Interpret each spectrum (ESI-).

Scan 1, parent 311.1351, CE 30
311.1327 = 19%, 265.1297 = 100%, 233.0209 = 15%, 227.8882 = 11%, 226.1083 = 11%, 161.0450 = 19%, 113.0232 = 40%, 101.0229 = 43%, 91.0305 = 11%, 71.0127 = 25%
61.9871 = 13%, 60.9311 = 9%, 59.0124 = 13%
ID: Tentative composition C12H23O9-. This scan alone may not settle the call. Elutes at 4.6 min.

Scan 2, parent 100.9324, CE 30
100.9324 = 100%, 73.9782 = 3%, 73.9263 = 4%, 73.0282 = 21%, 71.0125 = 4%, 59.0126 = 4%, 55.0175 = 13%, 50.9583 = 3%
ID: Unknown. The spectrum may be mixed. Elutes at 4.8 min.

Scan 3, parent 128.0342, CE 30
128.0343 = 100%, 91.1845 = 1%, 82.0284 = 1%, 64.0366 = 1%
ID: Tentative composition C5H6NO3-. This scan alone may not settle the call. Elutes at 4.7 min.

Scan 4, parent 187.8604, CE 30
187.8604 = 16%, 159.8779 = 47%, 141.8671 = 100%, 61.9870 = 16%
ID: Likely inorganic or metal-containing ion. (p = 0.80). Elutes at 4.8 min.

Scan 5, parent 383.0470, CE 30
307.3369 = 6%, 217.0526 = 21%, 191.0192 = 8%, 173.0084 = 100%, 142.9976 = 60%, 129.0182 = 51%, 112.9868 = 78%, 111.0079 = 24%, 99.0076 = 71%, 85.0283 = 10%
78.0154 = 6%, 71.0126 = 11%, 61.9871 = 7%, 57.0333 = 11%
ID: Tentative composition C12H15O14-. (p = 0.82). Elutes at 4.3 min.
Chance of each structure for C6H8O7 [2M-H]-: 5-[(1S)-1,2-dihydroxyethyl]-3,4,5-trihydroxyfuran-2-one, O=C1OC(O)(C(O)CO)C(O)=C1O (0.19); 5-[(1S)-1,2-dihydroxyethyl]-3,3-dihydroxyoxolane-2,4-dione, O=C1OC(C(O)CO)C(=O)C1(O)O (0.15); 1-(hydroxymethyl)ethane-1,1,2-tricarboxylic acid, O=C(O)CC(CO)(C(=O)O)C(=O)O (0.05); other (0.61)
Peak formulas, by exact mass: 57.0333 = C3H5O-; 71.0126 = C3H3O2-; 85.0283 = C4H5O2-; 99.0076 = C4H3O3-; 111.0079 = C5H3O3-; 112.9868 = C4HO4-; 129.0182 = C5H5O4-; 142.9976 = C5H3O5-; 173.0084 = C6H5O6-; 191.0192 = C6H7O7- (loss of C6H8O7)

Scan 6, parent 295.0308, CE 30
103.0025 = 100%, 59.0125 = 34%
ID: Tentative composition C9H11O11-. This scan alone may not settle the call. (p = 0.86). Elutes at 4.3 min.
Chance of each structure for C9H12O11 [M-H]-: O=C1OC(O)(CO)C(=O)OC(O)(CO)C(=O)OC1CO (0.19); O=COC1OC(OC(C(=O)O)C(=O)O)C(O)C(O)C1O (0.06); other (0.75)
Peak formulas, by exact mass: 59.0125 = C2H3O2-; 103.0025 = C3H3O4- (loss of C6H8O7)

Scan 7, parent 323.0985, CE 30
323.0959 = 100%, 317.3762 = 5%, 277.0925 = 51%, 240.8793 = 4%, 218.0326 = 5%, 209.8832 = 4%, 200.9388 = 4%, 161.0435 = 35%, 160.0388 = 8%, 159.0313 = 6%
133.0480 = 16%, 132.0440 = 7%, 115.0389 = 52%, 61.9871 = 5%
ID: Tentative composition C12H19O10-. (p = 0.80). Elutes at 4.6 min.
Peak formulas, by exact mass: 115.0389 = C5H7O3-; 161.0435 = C6H9O5- (loss of C6H10O5); 323.0959 = precursor

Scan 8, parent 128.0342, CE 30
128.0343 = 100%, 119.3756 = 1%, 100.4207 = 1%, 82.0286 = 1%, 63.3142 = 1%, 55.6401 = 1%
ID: Tentative composition C5H6NO3-. This scan alone may not settle the call. Elutes at 4.4 min.

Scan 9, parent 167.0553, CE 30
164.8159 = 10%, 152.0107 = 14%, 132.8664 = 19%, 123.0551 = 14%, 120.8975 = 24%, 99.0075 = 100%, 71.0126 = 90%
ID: Ranked ion formulas (unconfirmed): C5H11O6-, score 0.71. The first would be C5H12O6 as [M-H]-. Assuming C5H11O6-: assigned ions: 99.0075 C4H3O3-, 71.0126 C3H3O2-. Elutes at 4.6 min.

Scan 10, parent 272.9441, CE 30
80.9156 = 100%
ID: Likely inorganic or metal-containing ion. This scan alone may not settle the call. (p = 0.78). Elutes at 4.3 min.

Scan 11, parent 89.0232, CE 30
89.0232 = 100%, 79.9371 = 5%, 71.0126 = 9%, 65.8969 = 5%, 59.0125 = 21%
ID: Tentative composition C3H5O3-. (p = 0.54). Elutes at 4.6 min.
Chance of each structure for C3H6O3 [M-H]-: Dihydroxyacetone, O=C(CO)CO (0.07); 1,1-dihydroxypropan-2-one, CC(=O)C(O)O (0.06); 3-hydroxypropionic acid, O=C(O)CCO (0.03); other (0.84)
Peak formulas, by exact mass: 59.0125 = C2H3O2- (loss of CH2O); 71.0126 = C3H3O2- (loss of H2O); 89.0232 = precursor

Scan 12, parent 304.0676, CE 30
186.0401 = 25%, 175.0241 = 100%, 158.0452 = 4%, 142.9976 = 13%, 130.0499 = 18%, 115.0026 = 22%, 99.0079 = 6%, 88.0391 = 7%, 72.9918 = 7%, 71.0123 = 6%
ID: Ion C11H14NO9-, likely [M-H]- of C11H15NO9; structure open. (p = 0.77). Elutes at 4.7 min.
Peak formulas, by exact mass: 71.0123 = C3H3O2-; 72.9918 = C2HO3-; 88.0391 = C3H6NO2-; 99.0079 = C4H3O3-; 115.0026 = C4H3O4- (loss of C7H11NO5); 130.0499 = C5H8NO3- (loss of C6H6O6); 142.9976 = C5H3O5- (loss of C6H11NO4); 158.0452 = C6H8NO4- (loss of C5H6O5); 175.0241 = C6H7O6- (loss of C5H7NO3); 186.0401 = C7H8NO5- (loss of C4H6O4)

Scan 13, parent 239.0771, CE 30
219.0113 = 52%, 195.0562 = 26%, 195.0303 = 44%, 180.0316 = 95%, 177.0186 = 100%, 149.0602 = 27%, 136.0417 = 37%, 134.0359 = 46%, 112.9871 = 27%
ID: Tentative composition C8H15O8-. This scan alone may not settle the call. Much of the strong signal is not assigned to this ion. Elutes at 4.7 min.

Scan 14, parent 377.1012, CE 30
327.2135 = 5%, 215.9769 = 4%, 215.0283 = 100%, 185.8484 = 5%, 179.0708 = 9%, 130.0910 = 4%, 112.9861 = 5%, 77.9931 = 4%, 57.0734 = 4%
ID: Tentative composition C16H22ClO8-. This scan alone may not settle the call. Elutes at 4.4 min.

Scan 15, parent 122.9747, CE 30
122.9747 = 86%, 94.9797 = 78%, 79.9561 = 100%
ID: Ion C2H3O4S-, likely [M-H]- of C2H4O4S; structure open. Class: Organic sulfonic acids and derivatives. (p = 1.00). Elutes at 4.6 min.
Chance of each structure for C2H4O4S [M-H]-: Sulfoacetaldehyde, O=CCS(=O)(=O)O (0.39); oxirane-2-sulfonic acid, O=S(=O)(O)C1CO1 (0.04); other (0.57)
Peak formulas, by exact mass: 94.9797 = CH3O3S- (loss of CO); 122.9747 = precursor

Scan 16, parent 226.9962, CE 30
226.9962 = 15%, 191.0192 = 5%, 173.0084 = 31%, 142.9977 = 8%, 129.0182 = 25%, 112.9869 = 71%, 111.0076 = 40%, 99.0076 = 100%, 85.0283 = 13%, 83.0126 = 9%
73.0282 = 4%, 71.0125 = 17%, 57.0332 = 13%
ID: Ion C6H8ClO7-, likely [M-H]- of C6H9ClO7; structure open. (p = 0.81). Elutes at 4.7 min.
Chance of each structure: O=C1OC(C(O)CO)C2(O)OC12O as [M+Cl]- (0.08); 5-[(1S)-1,2-dihydroxyethyl]-4-hydroperoxyoxolane-2,3-dione, O=C1OC(C(O)CO)C(OO)C1=O as [M+Cl]- (0.07); 5-[(1S)-1,2-dihydroxyethyl]-3,3-dihydroxyoxolane-2,4-dione, O=C1OC(C(O)CO)C(=O)C1(O)O as [M+Cl]- (0.06); O=C(O)C(O)C(O)C(Cl)C(O)C(=O)O as [M-H]- (in silico) (0.04); other (0.75)
Peak formulas, by exact mass: 57.0332 = C3H5O- (loss of C3H3ClO6); 71.0125 = C3H3O2- (loss of C3H5ClO5); 73.0282 = C3H5O2- (loss of C3H3ClO5); 83.0126 = C4H3O2- (loss of C2H5ClO5); 85.0283 = C4H5O2- (loss of C2H3ClO5); 99.0076 = C4H3O3- (loss of C2H5ClO4); 111.0076 = C5H3O3- (loss of CH5ClO4); 112.9869 = C4HO4- (loss of C2H7ClO3); 129.0182 = C5H5O4- (loss of CH3ClO3); 142.9977 = C5H3O5- (loss of CH5ClO2); 173.0084 = C6H5O6- (loss of H3ClO); 191.0192 = C6H7O7- (loss of HCl); 226.9962 = precursor

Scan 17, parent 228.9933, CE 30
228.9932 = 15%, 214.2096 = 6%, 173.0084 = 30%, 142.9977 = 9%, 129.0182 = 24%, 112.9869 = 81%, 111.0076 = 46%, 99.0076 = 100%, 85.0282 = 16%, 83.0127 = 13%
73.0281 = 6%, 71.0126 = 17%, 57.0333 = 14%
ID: Ion C6H8ClO7-, likely [M-H]- of C6H9ClO7; structure open. The selected precursor is its M+2 isotope peak. (p = 0.71). Elutes at 4.8 min.

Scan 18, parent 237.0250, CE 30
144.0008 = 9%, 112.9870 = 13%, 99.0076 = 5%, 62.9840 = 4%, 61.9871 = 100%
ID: Likely inorganic or metal-containing ion. (p = 0.80). Elutes at 4.3 min.

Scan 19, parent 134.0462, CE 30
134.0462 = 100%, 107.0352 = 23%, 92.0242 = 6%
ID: [M-H]- of C5H5N5, probably Adenine, Nc1nc[nH]c2ncnc1-2. This scan alone may not settle the call. (p = 0.71). Elutes at 4.5 min.
Chance of each structure for C5H5N5 [M-H]-: Adenine, Nc1nc[nH]c2ncnc1-2 (0.71); 1,6-dihydroimidazo[4,5-e][1,2,4]triazepine, C1=NNC=Nc2nc[nH]c21 (0.07); other (0.22)
Peak formulas, by exact mass: 92.0242 = C4H2N3- (loss of CH2N2); 107.0352 = C4H3N4- (loss of HCN); 134.0462 = precursor

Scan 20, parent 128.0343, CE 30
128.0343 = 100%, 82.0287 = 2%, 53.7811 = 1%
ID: Tentative composition C5H6NO3-. This scan alone may not settle the call. (p = 0.90). Elutes at 4.8 min.
Peak formulas, by exact mass: 82.0287 = C4H4NO- (loss of CH2O2); 128.0343 = precursor

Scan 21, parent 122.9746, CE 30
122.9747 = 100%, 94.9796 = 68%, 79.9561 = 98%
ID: Ion C2H3O4S-, likely [M-H]- of C2H4O4S; structure open. Class: Organic sulfonic acids and derivatives. (p = 1.00). Elutes at 4.8 min.
Chance of each structure for C2H4O4S [M-H]-: Sulfoacetaldehyde, O=CCS(=O)(=O)O (0.39); oxirane-2-sulfonic acid, O=S(=O)(O)C1CO1 (0.04); other (0.57)
Peak formulas, by exact mass: 94.9796 = CH3O3S- (loss of CO); 122.9747 = precursor

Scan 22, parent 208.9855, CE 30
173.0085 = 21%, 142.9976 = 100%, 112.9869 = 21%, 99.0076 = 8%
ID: [M+Cl]- of C6H6O6; best candidate, uncertain: Dehydroascorbic acid, O=C1OC(C(O)CO)C(=O)C1=O. (p = 0.53). Elutes at 4.7 min.
Chance of each structure for C6H6O6 [M+Cl]-: Dehydroascorbic acid, O=C1OC(C(O)CO)C(=O)C1=O (0.53); other (0.47)
Peak formulas, by exact mass: 99.0076 = C4H3O3- (loss of C2H3ClO3); 112.9869 = C4HO4- (loss of C2H5ClO2); 142.9976 = C5H3O5- (loss of CH3ClO); 173.0085 = C6H5O6- (loss of HCl)

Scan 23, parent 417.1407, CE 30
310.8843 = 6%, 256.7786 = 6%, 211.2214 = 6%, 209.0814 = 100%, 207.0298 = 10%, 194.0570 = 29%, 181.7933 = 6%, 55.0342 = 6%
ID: [M+HCOO]- of C17H24O9; a weak lead is Syringin, COc1cc(C=CCO)cc(OC)c1OC1OC(CO)C(O)C(O)C1O or something close to it. (p = 0.51). Elutes at 4.4 min.
Chance of each structure for C17H24O9 [M+HCOO]-: Syringin, COc1cc(C=CCO)cc(OC)c1OC1OC(CO)C(O)C(O)C1O (0.51); other (0.49)
Peak formulas, by exact mass: 194.0570 = C10H10O4-•; 209.0814 = C11H13O4-

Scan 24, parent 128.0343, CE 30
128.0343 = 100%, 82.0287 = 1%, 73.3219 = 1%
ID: Tentative composition C5H6NO3-. This scan alone may not settle the call. (p = 0.84). Elutes at 4.6 min.
Peak formulas, by exact mass: 82.0287 = C4H4NO- (loss of CH2O2); 128.0343 = precursor

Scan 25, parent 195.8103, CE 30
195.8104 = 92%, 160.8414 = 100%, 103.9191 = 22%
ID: Likely inorganic or metal-containing ion. This scan alone may not settle the call. (p = 0.78). Elutes at 4.8 min.

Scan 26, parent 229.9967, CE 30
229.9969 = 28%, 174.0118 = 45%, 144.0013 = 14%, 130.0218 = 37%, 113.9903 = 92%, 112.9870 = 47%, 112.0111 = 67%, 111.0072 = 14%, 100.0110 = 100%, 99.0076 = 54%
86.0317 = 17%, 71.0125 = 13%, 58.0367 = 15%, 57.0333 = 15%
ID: Fragments with one fitting formula: 99.0076 C4H3O3-, 71.0125 C3H3O2-. Elutes at 4.7 min.

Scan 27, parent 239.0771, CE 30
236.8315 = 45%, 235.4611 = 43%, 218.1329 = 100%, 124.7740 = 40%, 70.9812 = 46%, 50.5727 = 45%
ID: Tentative composition C8H15O8-. Much of the strong signal is not assigned to this ion. Elutes at 4.6 min.

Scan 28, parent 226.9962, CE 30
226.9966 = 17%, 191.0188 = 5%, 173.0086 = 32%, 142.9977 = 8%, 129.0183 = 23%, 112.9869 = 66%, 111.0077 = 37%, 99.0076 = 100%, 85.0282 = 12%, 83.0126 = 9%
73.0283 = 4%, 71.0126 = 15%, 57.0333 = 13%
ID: Ion C6H8ClO7-, likely [M-H]- of C6H9ClO7; structure open. (p = 0.81). Elutes at 4.3 min.
Chance of each structure: O=C1OC(C(O)CO)C2(O)OC12O as [M+Cl]- (0.08); 5-[(1S)-1,2-dihydroxyethyl]-4-hydroperoxyoxolane-2,3-dione, O=C1OC(C(O)CO)C(OO)C1=O as [M+Cl]- (0.07); 5-[(1S)-1,2-dihydroxyethyl]-3,3-dihydroxyoxolane-2,4-dione, O=C1OC(C(O)CO)C(=O)C1(O)O as [M+Cl]- (0.06); O=C(O)C(O)C(O)C(Cl)C(O)C(=O)O as [M-H]- (in silico) (0.04); other (0.75)
Peak formulas, by exact mass: 57.0333 = C3H5O- (loss of C3H3ClO6); 71.0126 = C3H3O2- (loss of C3H5ClO5); 73.0283 = C3H5O2- (loss of C3H3ClO5); 83.0126 = C4H3O2- (loss of C2H5ClO5); 85.0282 = C4H5O2- (loss of C2H3ClO5); 99.0076 = C4H3O3- (loss of C2H5ClO4); 111.0077 = C5H3O3- (loss of CH5ClO4); 112.9869 = C4HO4- (loss of C2H7ClO3); 129.0183 = C5H5O4- (loss of CH3ClO3); 142.9977 = C5H3O5- (loss of CH5ClO2); 173.0086 = C6H5O6- (loss of H3ClO); 191.0188 = C6H7O7- (loss of HCl); 226.9966 = precursor

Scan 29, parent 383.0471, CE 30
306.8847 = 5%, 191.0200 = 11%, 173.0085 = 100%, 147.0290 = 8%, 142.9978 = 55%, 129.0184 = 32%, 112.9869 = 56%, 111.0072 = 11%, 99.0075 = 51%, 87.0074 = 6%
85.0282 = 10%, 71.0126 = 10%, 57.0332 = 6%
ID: Tentative composition C12H15O14-. (p = 0.82). Elutes at 4.7 min.
Chance of each structure for C6H8O7 [2M-H]-: 5-[(1S)-1,2-dihydroxyethyl]-3,4,5-trihydroxyfuran-2-one, O=C1OC(O)(C(O)CO)C(O)=C1O (0.19); 5-[(1S)-1,2-dihydroxyethyl]-3,3-dihydroxyoxolane-2,4-dione, O=C1OC(C(O)CO)C(=O)C1(O)O (0.15); 1-(hydroxymethyl)ethane-1,1,2-tricarboxylic acid, O=C(O)CC(CO)(C(=O)O)C(=O)O (0.05); other (0.61)
Peak formulas, by exact mass: 57.0332 = C3H5O-; 71.0126 = C3H3O2-; 85.0282 = C4H5O2-; 87.0074 = C3H3O3-; 99.0075 = C4H3O3-; 111.0072 = C5H3O3-; 112.9869 = C4HO4-; 129.0184 = C5H5O4-; 142.9978 = C5H3O5-; 147.0290 = C5H7O5-; 173.0085 = C6H5O6-

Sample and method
Sample origin: Arabidopsis thaliana
Instrument: Thermo Q Exactive HF hybrid Orbitrap
Preparation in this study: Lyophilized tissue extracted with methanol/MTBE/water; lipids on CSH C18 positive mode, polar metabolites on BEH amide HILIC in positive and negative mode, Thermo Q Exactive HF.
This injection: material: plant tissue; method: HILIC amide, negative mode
Dataset: Arabidopsis Nit1 knockout metabolomics
